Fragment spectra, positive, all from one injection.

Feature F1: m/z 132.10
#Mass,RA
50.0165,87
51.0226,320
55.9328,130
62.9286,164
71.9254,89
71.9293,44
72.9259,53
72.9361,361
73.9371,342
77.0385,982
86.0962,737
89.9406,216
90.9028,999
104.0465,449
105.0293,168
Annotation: Low-mass fragments fit 86.0962 C5H12N+. Possible markers: 86.0962 (leucine or isoleucine immonium). The spectrum may be mixed. Retention 5.5 min.

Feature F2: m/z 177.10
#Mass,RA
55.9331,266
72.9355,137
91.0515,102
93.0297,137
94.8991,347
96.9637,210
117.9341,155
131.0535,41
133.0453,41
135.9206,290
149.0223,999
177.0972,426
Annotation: Likely inorganic or metal-containing ion. A better scan would help confirm this. Estimated probability 0.78. Retention 5.5 min.

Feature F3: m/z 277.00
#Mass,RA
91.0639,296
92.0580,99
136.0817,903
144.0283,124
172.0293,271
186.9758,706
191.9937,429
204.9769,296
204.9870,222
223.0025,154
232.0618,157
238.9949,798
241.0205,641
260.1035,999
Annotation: Likely inorganic or metal-containing ion. A better scan would help confirm this. Estimated probability 0.78. Retention 5.5 min.

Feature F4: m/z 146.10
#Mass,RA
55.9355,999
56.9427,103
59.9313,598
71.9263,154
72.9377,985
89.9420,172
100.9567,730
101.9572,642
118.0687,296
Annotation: Likely inorganic or metal-containing ion. Estimated probability 0.80. Retention 5.5 min.

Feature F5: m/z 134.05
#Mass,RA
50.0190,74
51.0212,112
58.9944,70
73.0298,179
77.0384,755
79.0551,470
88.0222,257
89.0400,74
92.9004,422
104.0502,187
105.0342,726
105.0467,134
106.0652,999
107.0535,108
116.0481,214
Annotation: Likely inorganic or metal-containing ion. A better scan would help confirm this. Estimated probability 0.78. Retention 5.5 min.

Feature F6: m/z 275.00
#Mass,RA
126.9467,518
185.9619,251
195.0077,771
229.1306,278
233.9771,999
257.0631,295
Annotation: Likely inorganic or metal-containing ion. A better scan would help confirm this. Estimated probability 0.78. Retention 5.5 min.

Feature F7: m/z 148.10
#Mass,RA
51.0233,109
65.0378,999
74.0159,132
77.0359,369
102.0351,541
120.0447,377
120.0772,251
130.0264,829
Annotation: Likely inorganic or metal-containing ion. A better scan would help confirm this. Estimated probability 0.78. Retention 5.5 min.

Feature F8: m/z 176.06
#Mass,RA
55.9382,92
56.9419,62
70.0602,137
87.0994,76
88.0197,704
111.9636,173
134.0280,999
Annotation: Likely inorganic or metal-containing ion. A better scan would help confirm this. Estimated probability 0.78. Retention 5.5 min.

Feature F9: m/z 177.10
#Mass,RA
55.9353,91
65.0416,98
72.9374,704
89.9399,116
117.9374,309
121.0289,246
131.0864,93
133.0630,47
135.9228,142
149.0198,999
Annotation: Likely inorganic or metal-containing ion. A better scan would help confirm this. Estimated probability 0.78. Retention 5.5 min.

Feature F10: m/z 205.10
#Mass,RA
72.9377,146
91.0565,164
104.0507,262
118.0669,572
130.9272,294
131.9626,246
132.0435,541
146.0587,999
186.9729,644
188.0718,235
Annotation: Likely inorganic or metal-containing ion. A better scan would help confirm this. Estimated probability 0.78. Retention 5.5 min.

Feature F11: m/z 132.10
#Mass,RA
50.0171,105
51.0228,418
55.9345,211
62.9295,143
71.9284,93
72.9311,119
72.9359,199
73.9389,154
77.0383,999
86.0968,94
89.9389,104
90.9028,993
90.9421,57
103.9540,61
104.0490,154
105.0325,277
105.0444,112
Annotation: No confident match or formula. The spectrum may be mixed. Retention 5.5 min.

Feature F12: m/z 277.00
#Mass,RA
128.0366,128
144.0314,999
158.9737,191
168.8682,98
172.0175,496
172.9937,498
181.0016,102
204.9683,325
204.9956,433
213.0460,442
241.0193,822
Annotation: Likely inorganic or metal-containing ion. A better scan would help confirm this. Estimated probability 0.78. Retention 5.5 min.

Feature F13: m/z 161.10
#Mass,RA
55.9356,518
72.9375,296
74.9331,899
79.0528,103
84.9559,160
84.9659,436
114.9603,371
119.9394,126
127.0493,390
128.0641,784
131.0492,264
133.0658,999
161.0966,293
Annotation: Likely inorganic or metal-containing ion. A better scan would help confirm this. Estimated probability 0.78. Retention 5.5 min.

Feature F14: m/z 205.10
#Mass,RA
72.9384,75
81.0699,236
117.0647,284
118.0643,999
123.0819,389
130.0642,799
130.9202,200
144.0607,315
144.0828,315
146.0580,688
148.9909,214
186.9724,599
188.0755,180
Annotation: Likely inorganic or metal-containing ion. A better scan would help confirm this. Estimated probability 0.78. The spectrum may be mixed. Retention 5.5 min.

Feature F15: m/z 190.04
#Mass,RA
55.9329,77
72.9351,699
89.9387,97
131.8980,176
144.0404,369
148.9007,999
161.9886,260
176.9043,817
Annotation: Likely inorganic or metal-containing ion. Estimated probability 0.80. Retention 5.5 min.

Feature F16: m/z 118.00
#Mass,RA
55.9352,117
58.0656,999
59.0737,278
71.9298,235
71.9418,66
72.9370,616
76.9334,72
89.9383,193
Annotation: Likely inorganic or metal-containing ion. Estimated probability 0.80. Retention 5.5 min.

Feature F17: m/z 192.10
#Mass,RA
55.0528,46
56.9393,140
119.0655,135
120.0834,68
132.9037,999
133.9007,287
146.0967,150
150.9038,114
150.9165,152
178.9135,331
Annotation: Likely inorganic or metal-containing ion. Estimated probability 0.80. Retention 5.5 min.

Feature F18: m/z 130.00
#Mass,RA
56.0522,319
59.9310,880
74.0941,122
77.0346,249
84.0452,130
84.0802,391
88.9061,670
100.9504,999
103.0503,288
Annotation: Likely inorganic or metal-containing ion. A better scan would help confirm this. Estimated probability 0.78. Retention 5.5 min.

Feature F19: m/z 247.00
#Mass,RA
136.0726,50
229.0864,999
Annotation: Likely inorganic or metal-containing ion. A better scan would help confirm this. Estimated probability 0.78. Retention 5.5 min.

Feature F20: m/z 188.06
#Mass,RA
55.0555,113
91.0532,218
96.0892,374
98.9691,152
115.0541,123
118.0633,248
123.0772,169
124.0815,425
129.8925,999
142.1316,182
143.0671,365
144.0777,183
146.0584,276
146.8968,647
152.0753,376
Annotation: Likely inorganic or metal-containing ion. A better scan would help confirm this. Estimated probability 0.78. Retention 5.5 min.

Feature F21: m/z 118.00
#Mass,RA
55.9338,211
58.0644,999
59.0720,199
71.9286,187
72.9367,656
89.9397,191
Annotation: Likely inorganic or metal-containing ion. Estimated probability 0.80. Retention 5.5 min.

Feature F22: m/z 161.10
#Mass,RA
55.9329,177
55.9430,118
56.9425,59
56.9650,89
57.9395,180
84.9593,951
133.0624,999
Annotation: Likely inorganic or metal-containing ion. A better scan would help confirm this. Estimated probability 0.78. Retention 5.5 min.

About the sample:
Organism or sample type: Mus musculus
MS platform: ABI Sciex 5600 TripleTOF
Study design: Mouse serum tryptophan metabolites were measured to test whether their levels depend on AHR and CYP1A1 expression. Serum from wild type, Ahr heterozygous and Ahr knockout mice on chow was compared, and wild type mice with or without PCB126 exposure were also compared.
Treatment: none (chow diet)
Genotype: Ahr heterozygous (Ahr+/-)
Material: serum
Sample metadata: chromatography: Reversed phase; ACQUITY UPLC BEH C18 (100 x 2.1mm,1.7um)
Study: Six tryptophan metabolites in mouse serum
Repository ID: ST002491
